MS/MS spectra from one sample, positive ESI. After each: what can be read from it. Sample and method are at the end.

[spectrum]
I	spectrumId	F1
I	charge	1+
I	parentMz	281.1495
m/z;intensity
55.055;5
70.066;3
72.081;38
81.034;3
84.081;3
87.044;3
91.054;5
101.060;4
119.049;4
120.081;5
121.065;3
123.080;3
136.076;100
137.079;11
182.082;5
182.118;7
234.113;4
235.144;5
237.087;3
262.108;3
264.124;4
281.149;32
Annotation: Tentatively Val-Tyr, CC(C)C(N)C(=O)NC(Cc1ccc(O)cc1)C(=O)O or a related isomer (C14H20N2O4, [M+H]+). Class: Carboxylic acids and derivatives. Confidence 0.67. Eluted at 37 s.
Possible structures for C14H20N2O4 [M+H]+ (probability): Val-Tyr, CC(C)C(N)C(=O)NC(Cc1ccc(O)cc1)C(=O)O 0.22 | Tyrosyl-Valine, CC(C)C(NC(=O)C(N)Cc1ccc(O)cc1)C(=O)O 0.05 | something else 0.73
Fragment ions: 55.055 C4H7+ | 72.081 C4H10N+ | 91.054 C7H7+ | 119.049 C8H7O+ | 120.081 C8H10N+ | 136.076 C8H10NO+ | 182.082 C9H12NO3+ (C5H9NO lost) | 182.118 C10H16NO2+ (C4H5NO2 lost) | 235.144 C13H19N2O2+ (CH2O2 lost) | 264.124 C14H18NO4+ (NH3 lost) | 281.149 C14H21N2O4+ (precursor)

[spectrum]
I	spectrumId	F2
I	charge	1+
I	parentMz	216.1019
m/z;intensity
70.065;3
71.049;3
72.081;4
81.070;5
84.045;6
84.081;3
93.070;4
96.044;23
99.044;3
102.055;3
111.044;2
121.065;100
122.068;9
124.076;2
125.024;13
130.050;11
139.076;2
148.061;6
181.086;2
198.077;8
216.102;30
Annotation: Ion formula probably C13H14NO2+. Confidence 0.62. Eluted at 45 s.
Fragment ions: 81.070 C6H9+ | 84.045 C4H6NO+ | 93.070 C7H9+ | 96.044 C5H6NO+ | 121.065 C8H9O+ (C5H5NO lost) | 216.102 C13H14NO2+ (precursor)

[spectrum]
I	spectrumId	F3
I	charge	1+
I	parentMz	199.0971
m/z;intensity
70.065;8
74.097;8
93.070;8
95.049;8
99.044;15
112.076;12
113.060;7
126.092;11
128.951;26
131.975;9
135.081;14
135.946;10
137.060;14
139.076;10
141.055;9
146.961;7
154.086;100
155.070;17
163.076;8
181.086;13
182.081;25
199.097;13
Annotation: Composition C10H15O4+; not identified further. Some main peaks are unassigned, so the spectrum may be mixed. Eluted at 39 s.

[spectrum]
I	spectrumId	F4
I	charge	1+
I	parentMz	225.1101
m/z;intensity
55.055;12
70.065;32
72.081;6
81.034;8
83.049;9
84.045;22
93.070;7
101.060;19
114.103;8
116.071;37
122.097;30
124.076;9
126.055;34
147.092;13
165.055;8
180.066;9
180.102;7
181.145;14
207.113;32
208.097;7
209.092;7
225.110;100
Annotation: Low-mass fragments fit 147.092 C9H11N2+, 122.097 C8H12N+, 116.071 C5H10NO2+, 114.103 C5H12N3+, 101.060 C5H9O2+, 93.070 C7H9+, 83.049 C5H7O+, 72.081 C4H10N+, 70.065 C4H8N+, 55.055 C4H7+. Possible markers: 70.065 (proline immonium). Eluted at 44 s.

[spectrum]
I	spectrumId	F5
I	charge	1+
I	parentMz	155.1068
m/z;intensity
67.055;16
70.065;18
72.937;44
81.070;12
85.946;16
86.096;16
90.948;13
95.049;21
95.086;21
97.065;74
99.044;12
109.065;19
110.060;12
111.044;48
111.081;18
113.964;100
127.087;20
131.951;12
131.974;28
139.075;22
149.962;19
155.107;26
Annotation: Mass differences fit C2H6O to 109.065, C4H8 to 99.044, C2H4O2 to 95.086. Low-mass fragments fit 127.087 C6H11N2O+, 111.081 C7H11O+, 111.044 C6H7O2+, 110.060 C6H8NO+, 109.065 C7H9O+, 99.044 C5H7O2+, 97.065 C6H9O+, 95.086 C7H11+, 95.049 C6H7O+, 86.096 C5H12N+, 81.070 C6H9+, 67.055 C5H7+. Possible markers: 86.096 (leucine or isoleucine immonium). Eluted at 46 s.

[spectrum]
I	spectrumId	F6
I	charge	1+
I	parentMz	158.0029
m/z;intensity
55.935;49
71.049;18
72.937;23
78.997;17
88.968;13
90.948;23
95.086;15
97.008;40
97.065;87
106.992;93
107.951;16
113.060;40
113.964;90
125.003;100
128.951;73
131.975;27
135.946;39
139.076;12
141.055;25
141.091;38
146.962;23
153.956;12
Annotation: Reads as iron adduct ion (FeC5H10O2+). Confidence 0.97. Eluted at 45 s.

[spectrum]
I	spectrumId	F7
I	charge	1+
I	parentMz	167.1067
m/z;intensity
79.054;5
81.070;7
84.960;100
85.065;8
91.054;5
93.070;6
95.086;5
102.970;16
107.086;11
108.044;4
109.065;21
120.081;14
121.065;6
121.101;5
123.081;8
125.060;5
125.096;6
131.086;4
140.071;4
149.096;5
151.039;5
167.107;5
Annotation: Mass differences fit C2H4O2 to 107.086. Low-mass fragments fit 125.096 C8H13O+, 123.081 C8H11O+, 121.101 C9H13+, 121.065 C8H9O+, 120.081 C8H10N+, 109.065 C7H9O+, 107.086 C8H11+, 95.086 C7H11+, 93.070 C7H9+, 91.054 C7H7+, 85.065 C5H9O+, 81.070 C6H9+, 79.054 C6H7+. Eluted at 43 s.

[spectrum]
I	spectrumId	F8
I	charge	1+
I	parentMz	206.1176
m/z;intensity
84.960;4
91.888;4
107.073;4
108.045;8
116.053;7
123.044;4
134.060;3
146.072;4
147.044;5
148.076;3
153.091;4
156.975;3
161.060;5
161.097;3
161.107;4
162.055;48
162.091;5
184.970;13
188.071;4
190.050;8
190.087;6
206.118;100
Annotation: Ion C12H16NO2+, likely [M+H]+ of C12H15NO2; structure open. This scan alone may not settle the call. Confidence 0.72. Eluted at 43 s.
Fragment ions: 108.045 C6H6NO+ (C6H10O lost) | 123.044 C7H7O2+ (C5H9N lost) | 134.060 C8H8NO+ (C4H8O lost) | 147.044 C9H7O2+ (C3H9N lost) | 148.076 C9H10NO+ (C3H6O lost) | 153.091 C9H13O2+ (C3H3N lost) | 161.060 C10H9O2+ (C2H7N lost) | 161.097 C11H13O+ (CH3NO lost) | 162.055 C9H8NO2+ (C3H8 lost) | 162.091 C10H12NO+ (C2H4O lost) | 190.087 C11H12NO2+ (CH4 lost) | 206.118 C12H16NO2+ (precursor)

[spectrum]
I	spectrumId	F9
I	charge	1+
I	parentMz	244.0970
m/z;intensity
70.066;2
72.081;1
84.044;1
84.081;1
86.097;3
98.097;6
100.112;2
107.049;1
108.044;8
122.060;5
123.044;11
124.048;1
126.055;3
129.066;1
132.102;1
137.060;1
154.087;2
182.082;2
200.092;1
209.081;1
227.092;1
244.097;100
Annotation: Ion C14H14NO3+, likely [M+H]+ of C14H13NO3; structure open. Confidence 0.83. Eluted at 39 s.
Fragment ions: 70.066 C4H8N+ | 84.044 C4H6NO+ | 107.049 C7H7O+ | 108.044 C6H6NO+ | 122.060 C7H8NO+ | 123.044 C7H7O2+ | 126.055 C6H8NO2+ | 137.060 C8H9O2+ | 244.097 C14H14NO3+ (precursor)

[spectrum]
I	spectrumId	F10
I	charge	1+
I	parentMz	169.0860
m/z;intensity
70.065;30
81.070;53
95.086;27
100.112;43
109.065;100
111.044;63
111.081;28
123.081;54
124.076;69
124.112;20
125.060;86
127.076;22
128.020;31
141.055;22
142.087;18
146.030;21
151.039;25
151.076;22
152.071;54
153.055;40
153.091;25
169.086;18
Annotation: Mass differences fit H2O to 151.076, CH2O2 to 123.081, C2H4O2 to 109.065, C2H2O3 to 95.086. Low-mass fragments fit 153.091 C9H13O2+, 153.055 C8H9O3+, 151.076 C9H11O2+, 141.055 C7H9O3+, 127.076 C7H11O2+, 125.060 C7H9O2+, 124.076 C7H10NO+, 123.081 C8H11O+, 111.081 C7H11O+, 111.044 C6H7O2+, 109.065 C7H9O+, 95.086 C7H11+, 81.070 C6H9+. Eluted at 42 s.

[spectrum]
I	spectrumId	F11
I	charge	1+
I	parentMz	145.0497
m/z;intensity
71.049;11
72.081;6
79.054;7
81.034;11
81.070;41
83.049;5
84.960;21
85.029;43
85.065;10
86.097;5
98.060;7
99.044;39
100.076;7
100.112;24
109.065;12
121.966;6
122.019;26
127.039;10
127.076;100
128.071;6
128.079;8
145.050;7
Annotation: Ion formula probably C6H9O4+. Some main peaks are unassigned, so the spectrum may be mixed. Eluted at 37 s.

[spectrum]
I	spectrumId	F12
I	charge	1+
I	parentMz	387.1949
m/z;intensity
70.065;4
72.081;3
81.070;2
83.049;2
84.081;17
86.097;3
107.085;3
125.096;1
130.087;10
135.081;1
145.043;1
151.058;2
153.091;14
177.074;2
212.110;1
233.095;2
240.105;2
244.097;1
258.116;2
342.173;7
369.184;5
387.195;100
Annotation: Ion formula probably C18H31N2O5S+. Confidence 0.54. Eluted at 44 s.
Fragment ions: 70.065 C4H8N+ | 72.081 C4H10N+ | 81.070 C6H9+ | 83.049 C5H7O+ | 84.081 C5H10N+ | 86.097 C5H12N+ | 107.085 C8H11+ | 125.096 C8H13O+ | 130.087 C6H12NO2+ | 135.081 C9H11O+ | 145.043 C5H9N2OS+ | 151.058 C9H11S+ | 153.091 C9H13O2+ | 177.074 C11H13S+ | 212.110 C11H18NOS+ | 233.095 C9H17N2O3S+ | 240.105 C12H18NO2S+ | 258.116 C12H20NO3S+ | 342.173 C17H28NO4S+ (CH3NO lost) | 369.184 C18H29N2O4S+ (H2O lost) | 387.195 C18H31N2O5S+ (precursor)

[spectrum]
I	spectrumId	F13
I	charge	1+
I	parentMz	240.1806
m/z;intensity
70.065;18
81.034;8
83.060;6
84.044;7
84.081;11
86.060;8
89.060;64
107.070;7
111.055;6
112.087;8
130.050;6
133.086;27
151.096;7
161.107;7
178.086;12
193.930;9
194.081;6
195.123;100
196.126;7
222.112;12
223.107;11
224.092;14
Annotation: Ion C10H26NO5+, likely [M+NH4]+ of C10H22O5; structure open. Class: Organooxygen compounds. This scan alone may not settle the call. Confidence 0.88. Eluted at 33 s.
Possible structures for C10H22O5 [M+NH4]+ (probability): 3,6,9,12-Tetraoxatetradecan-1-ol, CCOCCOCCOCCOCCO 0.39 | something else 0.61
Fragment ions: 81.034 C5H5O+ | 89.060 C4H9O2+ | 107.070 C4H11O3+ | 151.096 C6H15O4+ (C4H11NO lost) | 195.123 C8H19O5+ (C2H7N lost)

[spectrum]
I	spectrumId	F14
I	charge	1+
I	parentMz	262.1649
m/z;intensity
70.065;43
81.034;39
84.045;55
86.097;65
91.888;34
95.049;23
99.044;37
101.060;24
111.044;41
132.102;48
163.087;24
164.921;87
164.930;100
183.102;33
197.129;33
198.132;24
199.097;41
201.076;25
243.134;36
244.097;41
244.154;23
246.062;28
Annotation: Ion formula probably C12H24NO5+. Eluted at 44 s.

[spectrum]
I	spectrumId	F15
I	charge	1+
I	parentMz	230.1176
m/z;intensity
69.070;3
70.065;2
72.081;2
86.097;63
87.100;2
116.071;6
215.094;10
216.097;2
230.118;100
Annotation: Ion C14H16NO2+, likely [M+H]+ of C14H15NO2; structure open. Eluted at 43 s.

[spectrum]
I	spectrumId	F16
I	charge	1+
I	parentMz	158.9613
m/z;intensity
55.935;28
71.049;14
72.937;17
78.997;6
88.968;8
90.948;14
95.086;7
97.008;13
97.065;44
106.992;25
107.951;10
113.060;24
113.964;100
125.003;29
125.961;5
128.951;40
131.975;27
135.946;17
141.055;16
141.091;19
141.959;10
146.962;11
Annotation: Reads as inorganic or metal-containing ion. Confidence 0.80. Eluted at 44 s.

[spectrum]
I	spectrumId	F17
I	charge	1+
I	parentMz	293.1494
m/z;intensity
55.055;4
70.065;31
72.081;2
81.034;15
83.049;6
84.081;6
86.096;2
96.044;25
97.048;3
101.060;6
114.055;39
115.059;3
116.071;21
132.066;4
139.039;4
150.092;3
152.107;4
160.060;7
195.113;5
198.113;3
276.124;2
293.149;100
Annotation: Ion C15H21N2O4+, likely [M+H]+ of C15H20N2O4; structure open. This scan alone may not settle the call. Confidence 0.76. Eluted at 46 s.
Fragment ions: 55.055 C4H7+ | 70.065 C4H8N+ | 72.081 C4H10N+ | 81.034 C5H5O+ | 83.049 C5H7O+ | 84.081 C5H10N+ | 86.096 C5H12N+ | 96.044 C5H6NO+ | 101.060 C5H9O2+ | 114.055 C5H8NO2+ | 116.071 C5H10NO2+ | 132.066 C5H10NO3+ | 139.039 C7H7O3+ | 150.092 C9H12NO+ | 152.107 C9H14NO+ | 160.060 C6H10NO4+ | 195.113 C10H15N2O2+ (C5H6O2 lost) | 198.113 C10H16NO3+ (C5H5NO lost) | 276.124 C15H18NO4+ (NH3 lost) | 293.149 C15H21N2O4+ (precursor)

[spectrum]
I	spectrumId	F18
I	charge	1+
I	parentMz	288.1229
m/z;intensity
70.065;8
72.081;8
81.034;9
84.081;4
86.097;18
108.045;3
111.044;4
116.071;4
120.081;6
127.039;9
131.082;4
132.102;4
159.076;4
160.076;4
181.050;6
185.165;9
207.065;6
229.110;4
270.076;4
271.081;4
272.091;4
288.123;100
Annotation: Ion formula probably C16H18NO4+. Confidence 0.59. Eluted at 38 s.
Fragment ions: 70.065 C4H8N+ | 72.081 C4H10N+ | 81.034 C5H5O+ | 84.081 C5H10N+ | 86.097 C5H12N+ | 108.045 C6H6NO+ | 111.044 C6H7O2+ | 116.071 C5H10NO2+ | 120.081 C8H10N+ | 127.039 C6H7O3+ | 160.076 C10H10NO+ | 181.050 C9H9O4+ | 207.065 C11H11O4+ (C5H7N lost) | 229.110 C14H15NO2+• | 272.091 C15H14NO4+ (CH4 lost) | 288.123 C16H18NO4+ (precursor)

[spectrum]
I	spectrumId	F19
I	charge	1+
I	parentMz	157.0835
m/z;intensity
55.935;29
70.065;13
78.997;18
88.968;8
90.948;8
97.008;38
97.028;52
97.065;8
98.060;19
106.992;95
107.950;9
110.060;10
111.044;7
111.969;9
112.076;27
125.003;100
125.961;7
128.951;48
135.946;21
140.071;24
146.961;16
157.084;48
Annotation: Low-mass fragments fit 112.076 C6H10NO+, 111.044 C6H7O2+, 110.060 C6H8NO+, 98.060 C5H8NO+, 97.028 C5H5O2+. Eluted at 37 s.

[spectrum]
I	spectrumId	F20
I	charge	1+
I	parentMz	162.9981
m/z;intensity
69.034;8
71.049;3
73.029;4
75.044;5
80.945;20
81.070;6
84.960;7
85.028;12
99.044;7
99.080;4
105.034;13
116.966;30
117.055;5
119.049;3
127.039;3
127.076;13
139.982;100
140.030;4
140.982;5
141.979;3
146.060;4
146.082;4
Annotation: Reads as inorganic or metal-containing ion. This scan alone may not settle the call. Confidence 0.78. Eluted at 44 s.

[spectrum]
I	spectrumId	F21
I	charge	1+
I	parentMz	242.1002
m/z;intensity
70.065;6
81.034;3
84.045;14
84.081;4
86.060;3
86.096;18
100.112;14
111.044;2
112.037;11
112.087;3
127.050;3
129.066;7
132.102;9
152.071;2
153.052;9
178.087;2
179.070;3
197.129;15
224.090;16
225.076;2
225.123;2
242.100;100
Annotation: Tentatively pantothenic acid, CC(C)(CO)C(O)C(=O)NCCC(=O)O (C9H17NO5, [M+Na]+). Confidence 0.57. Eluted at 35 s.
Possible structures for C9H17NO5 [M+Na]+ (probability): pantothenic acid, CC(C)(CO)C(O)C(=O)NCCC(=O)O 0.57 | something else 0.43
Fragment ions: 70.065 C4H8N+ | 81.034 C5H5O+ | 84.045 C4H6NO+ | 84.081 C5H10N+ | 86.060 C4H8NO+ | 86.096 C5H12N+ | 100.112 C6H14N+ | 111.044 C6H7O2+ | 112.037 C3H7NNaO2+ | 132.102 C6H14NO2+ | 152.071 C8H10NO2+ (CH7NaO3 lost) | 153.052 C6H10NaO3+ (C3H7NO2 lost) | 224.090 C9H15NNaO4+ (H2O lost) | 242.100 C9H17NNaO5+ (precursor)

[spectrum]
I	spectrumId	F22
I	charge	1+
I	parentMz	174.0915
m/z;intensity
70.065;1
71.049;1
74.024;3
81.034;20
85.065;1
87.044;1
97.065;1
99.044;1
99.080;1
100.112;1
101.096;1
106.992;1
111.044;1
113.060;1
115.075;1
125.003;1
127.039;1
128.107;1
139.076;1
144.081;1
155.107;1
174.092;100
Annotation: Ion formula probably C11H12NO+. This scan alone may not settle the call. Confidence 0.89. Eluted at 36 s.
Fragment ions: 81.034 C5H5O+ (C6H7N lost) | 85.065 C5H9O+ (C6H3N lost) | 97.065 C6H9O+ (C5H3N lost) | 144.081 C10H10N+ (CH2O lost) | 174.092 C11H12NO+ (precursor)

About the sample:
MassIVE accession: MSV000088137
